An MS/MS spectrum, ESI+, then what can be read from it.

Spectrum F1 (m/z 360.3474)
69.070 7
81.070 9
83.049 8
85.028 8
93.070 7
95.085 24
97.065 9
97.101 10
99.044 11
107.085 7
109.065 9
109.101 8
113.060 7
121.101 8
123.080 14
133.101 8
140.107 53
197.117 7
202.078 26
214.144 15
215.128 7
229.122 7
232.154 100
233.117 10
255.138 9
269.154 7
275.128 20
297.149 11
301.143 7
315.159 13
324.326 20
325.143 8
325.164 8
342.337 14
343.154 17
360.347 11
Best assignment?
The ion is C21H46NO3+. A better scan would help confirm this. RT 5.8 min.

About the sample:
Source given for the study: environmental samples
Material: algae extract 45% in marine DOM
Method: laboratory 19
Extract: PPL solid-phase extraction
Title: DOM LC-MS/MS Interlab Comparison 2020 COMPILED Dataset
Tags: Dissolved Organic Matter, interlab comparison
